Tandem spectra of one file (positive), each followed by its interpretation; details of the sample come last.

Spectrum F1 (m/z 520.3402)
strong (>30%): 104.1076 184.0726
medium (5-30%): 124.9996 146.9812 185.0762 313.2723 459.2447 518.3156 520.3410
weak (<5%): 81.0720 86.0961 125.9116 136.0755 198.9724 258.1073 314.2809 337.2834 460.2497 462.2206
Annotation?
A weak lead: LPC 18:2, C26H50NO7P, [M+H]+. Estimated probability 0.54. Elutes at 7.0 min.
Fragment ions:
  86.0961 C5H12N+
  104.1076 C5H14NO+
  124.9996 C2H6O4P+
  184.0726 C5H15NO4P+
  313.2723 C19H37O3+
  520.3410 C26H51NO7P+ precursor

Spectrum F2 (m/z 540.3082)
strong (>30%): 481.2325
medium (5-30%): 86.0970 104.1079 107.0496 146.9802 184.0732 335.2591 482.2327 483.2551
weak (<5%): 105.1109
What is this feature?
Ion C26H48NNaO7P+, likely [M+Na]+ of C26H48NO7P; structure open. Estimated probability 0.96. Elutes at 6.6 min.
Fragment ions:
  86.0970 C5H12N+
  107.0496 C7H7O+
  335.2591 C21H35O3+
  481.2325 C23H39NaO7P+ (C3H9N lost)

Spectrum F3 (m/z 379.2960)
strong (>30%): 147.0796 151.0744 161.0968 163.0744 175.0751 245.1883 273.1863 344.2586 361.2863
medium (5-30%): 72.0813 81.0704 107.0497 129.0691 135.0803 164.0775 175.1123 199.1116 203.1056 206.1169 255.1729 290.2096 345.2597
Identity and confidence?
Ion C22H39N2O3+, likely [M+H]+ of C22H38N2O3; structure open. Estimated probability 0.85. Elutes at 5.5 min.
Fragment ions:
  72.0813 C4H10N+
  81.0704 C6H9+
  107.0497 C7H7O+
  129.0691 C10H9+
  135.0803 C9H11O+
  147.0796 C10H11O+
  151.0744 C9H11O2+
  161.0968 C11H13O+
  163.0744 C10H11O2+
  175.0751 C11H11O2+
  175.1123 C12H15O+
  199.1116 C14H15O+ (C8H24N2O2 lost)
  203.1056 C13H15O2+ (C9H24N2O lost)
  206.1169 C12H16NO2+ (C10H23NO lost)
  344.2586 C22H34NO2+ (H2O + NH3 lost)
  361.2863 C22H37N2O2+ (H2O lost)

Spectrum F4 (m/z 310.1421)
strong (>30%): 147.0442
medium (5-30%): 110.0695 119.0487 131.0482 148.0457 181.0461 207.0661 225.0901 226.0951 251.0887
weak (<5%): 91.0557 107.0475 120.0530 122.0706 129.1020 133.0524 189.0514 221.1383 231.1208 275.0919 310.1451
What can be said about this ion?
Likely Piperanine, O=C(C=CCCc1ccc2c(c1)OCO2)N1CCCCC1 (C17H21NO3, [M+Na]+). This ion alone may not settle the call. Estimated probability 0.79. Elutes at 6.1 min.
Fragment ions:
  107.0475 C5H8NaO+
  119.0487 C8H7O+ (C9H14NNaO2 lost)
  131.0482 C9H7O+ (C8H14NNaO2 lost)
  147.0442 C9H7O2+ (C8H14NNaO lost)
  225.0901 C15H13O2+ (C2H8NNaO lost)

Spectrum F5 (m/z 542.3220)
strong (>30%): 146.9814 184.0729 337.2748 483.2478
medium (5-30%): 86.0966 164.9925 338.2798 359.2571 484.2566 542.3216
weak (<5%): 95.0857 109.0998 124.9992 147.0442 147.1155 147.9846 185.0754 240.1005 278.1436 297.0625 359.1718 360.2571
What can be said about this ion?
Ion C26H50NNaO7P+, likely [M+Na]+ of C26H50NO7P; structure open. Estimated probability 0.85. Elutes at 6.8 min.
Fragment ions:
  86.0966 C5H12N+
  95.0857 C7H11+
  146.9814 C2H5NaO4P+
  147.0442 C9H7O2+
  164.9925 C2H7NaO5P+
  337.2748 C21H37O3+
  483.2478 C23H41NaO7P+ (C3H9N lost)
  542.3216 C26H50NNaO7P+ precursor

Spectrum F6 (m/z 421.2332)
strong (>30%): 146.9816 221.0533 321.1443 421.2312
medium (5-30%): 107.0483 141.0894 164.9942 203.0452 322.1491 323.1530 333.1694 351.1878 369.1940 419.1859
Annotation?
Best ion formula, uncertain: C18H39NaO7P+. This spectrum alone may not be enough to confirm it. Estimated probability 0.64. Elutes at 7.4 min.
Candidates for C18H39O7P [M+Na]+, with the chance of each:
  Tri(butoxyethyl)phosphate, CCCCOCCOP(=O)(OCCOCCCC)OCCOCCCC (0.49)
  not listed (0.51)
Fragment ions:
  107.0483 C7H7O+
  141.0894 C6H14NaO2+
  146.9816 C2H5NaO4P+
  321.1443 C12H27NaO6P+ (C6H12O lost)
  421.2312 C18H39NaO7P+ precursor

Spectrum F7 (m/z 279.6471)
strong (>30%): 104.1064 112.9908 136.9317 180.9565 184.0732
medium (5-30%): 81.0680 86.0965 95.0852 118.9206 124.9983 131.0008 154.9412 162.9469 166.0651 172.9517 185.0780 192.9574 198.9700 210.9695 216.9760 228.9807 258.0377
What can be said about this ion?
Not annotated. Elutes at 6.9 min.

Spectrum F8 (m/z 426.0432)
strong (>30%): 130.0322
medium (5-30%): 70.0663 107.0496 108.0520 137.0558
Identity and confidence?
Candidate ion formulas, none certain: C16H16N3O7S2+ (85% of fragment height). Fragments with one fitting formula: 107.0496 C7H7O+. Elutes at 5.9 min.

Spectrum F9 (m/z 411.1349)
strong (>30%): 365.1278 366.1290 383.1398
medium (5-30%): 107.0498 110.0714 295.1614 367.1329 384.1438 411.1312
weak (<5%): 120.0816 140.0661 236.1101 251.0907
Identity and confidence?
Mass differences fit CO to 383.1398, CH2O2 to 365.1278. Fragments with one fitting formula: 107.0498 C7H7O+. Elutes at 4.9 min.

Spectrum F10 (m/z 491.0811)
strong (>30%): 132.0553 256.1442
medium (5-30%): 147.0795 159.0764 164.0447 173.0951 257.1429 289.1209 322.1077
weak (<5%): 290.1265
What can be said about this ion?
Fragments with one fitting formula: 159.0764 C6H11N2O3+, 132.0553 C7H6N3+. Elutes at 7.6 min.

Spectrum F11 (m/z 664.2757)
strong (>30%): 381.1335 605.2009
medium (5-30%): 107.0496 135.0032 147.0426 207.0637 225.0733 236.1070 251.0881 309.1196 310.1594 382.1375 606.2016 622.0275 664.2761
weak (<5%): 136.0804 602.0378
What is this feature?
Mass differences fit C3H9N to 605.2009. Fragments with one fitting formula: 107.0496 C7H7O+. Elutes at 5.2 min.

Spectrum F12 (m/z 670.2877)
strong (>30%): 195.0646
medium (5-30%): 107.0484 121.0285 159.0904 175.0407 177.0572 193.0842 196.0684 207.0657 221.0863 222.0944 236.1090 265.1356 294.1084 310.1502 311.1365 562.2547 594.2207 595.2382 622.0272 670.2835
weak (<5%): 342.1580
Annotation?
Best ion formula, uncertain: C36H40N5O8+. Estimated probability 0.55. Elutes at 4.9 min.
Fragment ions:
  107.0484 C7H7O+
  121.0285 C7H5O2+
  193.0842 C9H11N3O2+•
  195.0646 C10H11O4+
  294.1084 C13H16N3O5+
  342.1580 C22H20N3O+
  562.2547 C31H36N3O7+ (C5H4N2O lost)
  594.2207 C34H32N3O7+ (C2H8N2O lost)
  670.2835 C36H40N5O8+ precursor

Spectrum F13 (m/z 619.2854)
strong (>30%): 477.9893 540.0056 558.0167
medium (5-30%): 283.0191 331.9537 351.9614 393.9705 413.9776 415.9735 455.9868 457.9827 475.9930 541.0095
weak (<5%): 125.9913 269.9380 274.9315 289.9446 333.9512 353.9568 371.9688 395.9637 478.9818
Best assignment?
Composition C27H49NaO12P+; not identified further. A better scan would help confirm this. Much of the strong signal is not assigned to this ion. Elutes at 6.6 min.

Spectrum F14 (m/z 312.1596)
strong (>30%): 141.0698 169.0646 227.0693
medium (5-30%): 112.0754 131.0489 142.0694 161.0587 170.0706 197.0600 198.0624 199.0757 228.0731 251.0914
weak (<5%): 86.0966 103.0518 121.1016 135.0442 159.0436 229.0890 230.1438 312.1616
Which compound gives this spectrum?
Likely Piperettine, O=C(C=CC=CC=Cc1ccc2c(c1)OCO2)N1CCCCC1 (C19H21NO3, [M+H]+). Estimated probability 0.70. Elutes at 6.7 min.
Candidates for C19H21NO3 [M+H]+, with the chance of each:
  Piperettine, O=C(C=CC=CC=Cc1ccc2c(c1)OCO2)N1CCCCC1 (0.70)
  not listed (0.30)
Fragment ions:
  112.0754 C6H10NO+ from *C(=O)N1CCCCC1
  131.0489 C9H7O+ (C10H15NO2 lost)
  141.0698 C11H9+ (C8H13NO3 lost)
  159.0436 C10H7O2+ (C9H15NO lost)
  161.0587 C10H9O2+ (C9H13NO lost)
  169.0646 C12H9O+ (C7H13NO2 lost)
  197.0600 C13H9O2+ (C6H13NO lost)
  199.0757 C13H11O2+ from *C=CC=CC=Cc1ccc2c(c1)OCO2
  227.0693 C14H11O3+ from *C(=O)C=CC=CC=Cc1ccc2c(c1)OCO2
  312.1616 C19H22NO3+ precursor

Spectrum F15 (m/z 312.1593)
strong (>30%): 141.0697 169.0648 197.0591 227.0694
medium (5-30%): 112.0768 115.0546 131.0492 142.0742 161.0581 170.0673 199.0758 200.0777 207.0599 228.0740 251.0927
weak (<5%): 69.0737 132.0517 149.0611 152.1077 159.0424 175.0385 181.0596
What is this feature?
Likely Piperettine, O=C(C=CC=CC=Cc1ccc2c(c1)OCO2)N1CCCCC1 (C19H21NO3, [M+H]+). Estimated probability 0.70. Elutes at 6.7 min.
Candidates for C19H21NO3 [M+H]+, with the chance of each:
  Piperettine, O=C(C=CC=CC=Cc1ccc2c(c1)OCO2)N1CCCCC1 (0.70)
  not listed (0.30)
Fragment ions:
  115.0546 C9H7+ (C10H15NO3 lost)
  131.0492 C9H7O+ (C10H15NO2 lost)
  141.0697 C11H9+ (C8H13NO3 lost)
  169.0648 C12H9O+ (C7H13NO2 lost)
  175.0385 C10H7O3+ (C9H15N lost)
  197.0591 C13H9O2+ (C6H13NO lost)
  199.0758 C13H11O2+ from *C=CC=CC=Cc1ccc2c(c1)OCO2
  227.0694 C14H11O3+ from *C(=O)C=CC=CC=Cc1ccc2c(c1)OCO2
  251.0927 C16H13NO2+•

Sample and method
Source given for the study: food metagenome
Acquired on: maXis
Preparation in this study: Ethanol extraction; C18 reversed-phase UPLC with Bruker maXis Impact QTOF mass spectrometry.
Method: C18 RP-UPLC, Bruker maXis Impact QTOF
Extract: ethanol
Material: food
Data set: ONR - Human Diet - QTOF
